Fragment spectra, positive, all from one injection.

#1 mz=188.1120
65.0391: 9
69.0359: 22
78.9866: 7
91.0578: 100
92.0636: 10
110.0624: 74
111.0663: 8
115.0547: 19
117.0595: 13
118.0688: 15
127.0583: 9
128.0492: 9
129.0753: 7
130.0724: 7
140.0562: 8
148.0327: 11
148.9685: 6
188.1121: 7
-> Ion C9H18NOS+, likely [M+H]+ of C9H17NOS; structure open. RT 161 s.

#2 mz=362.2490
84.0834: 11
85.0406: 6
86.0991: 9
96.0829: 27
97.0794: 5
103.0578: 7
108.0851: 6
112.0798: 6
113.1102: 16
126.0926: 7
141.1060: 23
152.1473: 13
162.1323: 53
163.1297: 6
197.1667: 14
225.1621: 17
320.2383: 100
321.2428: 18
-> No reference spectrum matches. No formula scored well. Mass differences fit C2H2O to 320.2383. Fragments with one fitting formula: 126.0926 C7H12NO+, 85.0406 C3H5N2O+. RT 101 s.

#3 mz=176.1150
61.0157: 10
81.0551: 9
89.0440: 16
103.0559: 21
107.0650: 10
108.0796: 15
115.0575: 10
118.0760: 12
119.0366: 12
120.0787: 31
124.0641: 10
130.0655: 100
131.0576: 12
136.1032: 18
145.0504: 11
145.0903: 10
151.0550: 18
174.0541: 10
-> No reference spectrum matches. No formula scored well. Mass differences fit C2H7N to 131.0576. RT 77 s.

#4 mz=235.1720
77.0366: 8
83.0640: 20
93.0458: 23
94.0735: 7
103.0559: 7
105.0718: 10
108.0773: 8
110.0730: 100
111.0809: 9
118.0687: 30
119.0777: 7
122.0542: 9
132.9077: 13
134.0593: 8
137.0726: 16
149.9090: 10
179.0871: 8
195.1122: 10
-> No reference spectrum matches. No formula scored well. RT 167 s.

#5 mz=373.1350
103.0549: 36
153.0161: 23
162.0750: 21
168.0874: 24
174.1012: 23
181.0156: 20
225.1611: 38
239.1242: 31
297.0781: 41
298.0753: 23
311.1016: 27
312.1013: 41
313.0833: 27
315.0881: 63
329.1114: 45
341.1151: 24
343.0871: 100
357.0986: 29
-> Ion formula probably C18H21N4O3S+. RT 130 s.

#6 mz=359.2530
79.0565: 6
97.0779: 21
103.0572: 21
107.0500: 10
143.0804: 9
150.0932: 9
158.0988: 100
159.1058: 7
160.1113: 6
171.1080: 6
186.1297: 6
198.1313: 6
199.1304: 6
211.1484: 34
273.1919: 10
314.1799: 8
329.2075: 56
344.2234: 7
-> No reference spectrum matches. No formula scored well. Fragments with one fitting formula: 150.0932 C9H12NO+, 107.0500 C7H7O+. RT 119 s.

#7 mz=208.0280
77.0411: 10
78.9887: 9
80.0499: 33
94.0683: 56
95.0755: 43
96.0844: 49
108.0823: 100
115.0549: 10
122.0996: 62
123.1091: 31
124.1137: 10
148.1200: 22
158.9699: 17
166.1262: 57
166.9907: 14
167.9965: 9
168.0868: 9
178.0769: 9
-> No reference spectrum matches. No formula scored well. Fragments with one fitting formula: 80.0499 C5H6N+. RT 122 s.

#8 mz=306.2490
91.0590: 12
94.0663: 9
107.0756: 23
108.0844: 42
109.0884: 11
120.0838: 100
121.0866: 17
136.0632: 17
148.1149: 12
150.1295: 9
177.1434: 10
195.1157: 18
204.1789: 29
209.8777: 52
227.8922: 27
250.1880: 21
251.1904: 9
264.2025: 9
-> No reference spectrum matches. No formula scored well. Fragments with one fitting formula: 94.0663 C6H8N+. RT 71 s.

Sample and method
Organism: Bacillus velezensis and Burkholderia glumae
Mass spectrometer: Xevo G2 Q-Tof
Preparation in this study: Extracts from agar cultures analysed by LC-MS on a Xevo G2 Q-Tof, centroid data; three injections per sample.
Setting: co-culture zone, B. velezensis side
Treatment: co-culture with B. glumae
Title: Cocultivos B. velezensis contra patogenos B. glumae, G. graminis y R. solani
Keywords: coculture
Repository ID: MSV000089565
